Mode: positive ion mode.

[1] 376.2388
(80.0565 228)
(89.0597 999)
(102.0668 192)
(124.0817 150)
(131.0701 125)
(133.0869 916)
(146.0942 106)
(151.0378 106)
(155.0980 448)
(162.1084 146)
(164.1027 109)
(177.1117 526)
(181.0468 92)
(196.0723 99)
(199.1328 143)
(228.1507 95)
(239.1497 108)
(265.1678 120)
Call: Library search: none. No formula scored well. Low-mass fragments fit 131.0701 C6H11O3+, 89.0597 C4H9O2+. tR 3.3 min.

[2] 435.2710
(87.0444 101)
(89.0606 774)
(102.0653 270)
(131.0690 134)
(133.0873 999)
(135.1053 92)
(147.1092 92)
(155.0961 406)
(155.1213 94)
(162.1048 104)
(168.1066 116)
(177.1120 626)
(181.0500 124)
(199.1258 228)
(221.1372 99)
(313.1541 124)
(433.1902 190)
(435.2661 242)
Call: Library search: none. No formula scored well. Low-mass fragments fit 87.0444 C4H7O2+. tR 3.3 min.

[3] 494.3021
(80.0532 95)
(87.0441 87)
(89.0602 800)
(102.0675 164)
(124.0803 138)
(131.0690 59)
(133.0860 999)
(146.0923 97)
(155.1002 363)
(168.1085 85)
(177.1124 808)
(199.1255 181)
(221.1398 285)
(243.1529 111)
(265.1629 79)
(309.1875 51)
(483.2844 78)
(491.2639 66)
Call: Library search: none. No formula scored well. Low-mass fragments fit 146.0923 C5H12N3O2+, 89.0602 C4H9O2+, 87.0441 C4H7O2+. tR 3.3 min.

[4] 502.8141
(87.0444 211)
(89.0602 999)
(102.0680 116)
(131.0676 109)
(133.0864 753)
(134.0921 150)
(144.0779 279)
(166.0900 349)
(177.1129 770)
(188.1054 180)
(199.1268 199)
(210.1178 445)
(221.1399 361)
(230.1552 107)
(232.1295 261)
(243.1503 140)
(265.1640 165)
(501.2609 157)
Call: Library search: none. No formula scored well. Low-mass fragments fit 89.0602 C4H9O2+, 87.0444 C4H7O2+. tR 3.3 min.

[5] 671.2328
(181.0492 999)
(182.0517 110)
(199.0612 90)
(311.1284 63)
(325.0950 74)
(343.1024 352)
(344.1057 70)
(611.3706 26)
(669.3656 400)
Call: Peaks explained: 343.1024 C15H19O9+, 311.1284 C19H19O4+, 181.0492 C9H9O4+. C34H39O14+; most likely C34H38O14 as [M+H]+. No structure assigned. (p = 0.75). tR 3.3 min.

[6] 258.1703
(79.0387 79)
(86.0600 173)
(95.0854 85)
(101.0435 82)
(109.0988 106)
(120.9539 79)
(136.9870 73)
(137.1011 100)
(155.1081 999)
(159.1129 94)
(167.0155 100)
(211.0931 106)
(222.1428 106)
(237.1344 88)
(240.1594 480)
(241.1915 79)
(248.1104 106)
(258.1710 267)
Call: Assigned ions: 240.1594 C13H22NO3+, 95.0854 C7H11+, 86.0600 C4H8NO+, 79.0387 C2H7O3+. Best ion formula, uncertain: C13H24NO4+. tR 3.3 min.

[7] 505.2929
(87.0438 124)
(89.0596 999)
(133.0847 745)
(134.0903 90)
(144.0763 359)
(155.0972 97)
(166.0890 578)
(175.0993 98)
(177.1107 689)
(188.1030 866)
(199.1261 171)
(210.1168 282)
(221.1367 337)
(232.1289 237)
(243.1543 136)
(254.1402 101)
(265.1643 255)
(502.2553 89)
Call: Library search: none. No formula scored well. Low-mass fragments fit 144.0763 C5H10N3O2+, 89.0596 C4H9O2+, 87.0438 C4H7O2+. tR 3.3 min.

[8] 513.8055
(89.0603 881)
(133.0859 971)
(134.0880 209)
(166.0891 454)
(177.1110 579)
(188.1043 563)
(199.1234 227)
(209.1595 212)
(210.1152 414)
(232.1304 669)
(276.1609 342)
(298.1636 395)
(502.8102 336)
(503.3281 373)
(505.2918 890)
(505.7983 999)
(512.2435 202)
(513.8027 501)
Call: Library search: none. No formula scored well. Low-mass fragments fit 89.0603 C4H9O2+. tR 3.3 min.
